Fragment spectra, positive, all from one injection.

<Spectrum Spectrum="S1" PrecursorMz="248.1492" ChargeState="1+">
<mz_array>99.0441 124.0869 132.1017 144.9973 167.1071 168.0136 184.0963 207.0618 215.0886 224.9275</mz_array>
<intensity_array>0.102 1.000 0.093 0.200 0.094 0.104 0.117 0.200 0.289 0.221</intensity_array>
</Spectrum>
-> Composition C11H22NO5+; not identified further. A better scan would help confirm this. Eluted at 0.6 min.

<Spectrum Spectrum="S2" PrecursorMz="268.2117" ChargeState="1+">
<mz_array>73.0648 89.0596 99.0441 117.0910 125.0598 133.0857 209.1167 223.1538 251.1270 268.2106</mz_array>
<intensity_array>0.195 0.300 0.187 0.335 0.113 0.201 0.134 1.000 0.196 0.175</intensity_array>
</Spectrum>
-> Losses from the precursor: C2H7N to 223.1538. Eluted at 2.4 min.

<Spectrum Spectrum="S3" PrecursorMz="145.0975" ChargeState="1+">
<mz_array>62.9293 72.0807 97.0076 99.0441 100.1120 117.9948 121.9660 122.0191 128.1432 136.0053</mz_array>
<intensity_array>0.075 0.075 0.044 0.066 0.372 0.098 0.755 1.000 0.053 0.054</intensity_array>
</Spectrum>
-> Composition C6H13N2O2+; not identified further. A better scan would help confirm this. Some main peaks are unassigned, so the spectrum may be mixed. Eluted at 0.2 min.

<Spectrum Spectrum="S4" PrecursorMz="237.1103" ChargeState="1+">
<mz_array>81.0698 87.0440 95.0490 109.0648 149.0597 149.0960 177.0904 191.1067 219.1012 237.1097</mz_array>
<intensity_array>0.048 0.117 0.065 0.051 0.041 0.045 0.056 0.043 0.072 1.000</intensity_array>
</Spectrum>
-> Losses from the precursor: C2H4O2 to 177.0904. Low-mass fragments fit 149.0960 C10H13O+, 109.0648 C7H9O+, 95.0490 C6H7O+, 87.0440 C4H7O2+, 81.0698 C6H9+. Eluted at 1.6 min.

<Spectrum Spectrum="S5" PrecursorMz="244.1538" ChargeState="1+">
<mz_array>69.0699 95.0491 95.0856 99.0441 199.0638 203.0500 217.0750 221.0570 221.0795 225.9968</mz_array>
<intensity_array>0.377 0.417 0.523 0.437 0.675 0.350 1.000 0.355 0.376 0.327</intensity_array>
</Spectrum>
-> Low-mass fragments fit 99.0441 C5H7O2+, 95.0856 C7H11+, 95.0491 C6H7O+, 69.0699 C5H9+. Eluted at 0.8 min.

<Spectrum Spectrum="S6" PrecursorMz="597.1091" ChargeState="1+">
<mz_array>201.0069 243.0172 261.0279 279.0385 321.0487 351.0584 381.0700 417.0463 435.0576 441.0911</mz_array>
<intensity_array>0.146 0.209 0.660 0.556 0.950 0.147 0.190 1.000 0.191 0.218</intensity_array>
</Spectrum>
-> Losses from the precursor: C6H10O5 to 435.0576, C6H12O6 to 417.0463. Eluted at 0.3 min.

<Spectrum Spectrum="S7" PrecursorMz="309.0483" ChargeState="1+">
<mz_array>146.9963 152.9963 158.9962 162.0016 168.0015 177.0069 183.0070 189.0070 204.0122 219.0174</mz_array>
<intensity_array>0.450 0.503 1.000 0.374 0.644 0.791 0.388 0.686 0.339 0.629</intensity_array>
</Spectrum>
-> Losses from the precursor: C5H8O4 to 177.0069, C6H10O5 to 146.9963. Eluted at 0.3 min.

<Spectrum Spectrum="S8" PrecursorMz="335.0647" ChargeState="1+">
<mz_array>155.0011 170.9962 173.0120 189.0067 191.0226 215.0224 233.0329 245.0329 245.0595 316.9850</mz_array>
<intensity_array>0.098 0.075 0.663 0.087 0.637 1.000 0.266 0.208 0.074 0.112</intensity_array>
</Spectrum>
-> Losses from the precursor: C6H10O5 to 173.0120. Eluted at 0.3 min.

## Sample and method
Source given for the study: built environment
Instrument: Q Exactive
Sample metadata: setting: teaching building; material: linoleum surface swab; surface location: floor_by_exit; extract: 50% ethanol; method: C18 positive ESI Q Exactive Plus
Project: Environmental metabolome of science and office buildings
Keywords: built environment
MassIVE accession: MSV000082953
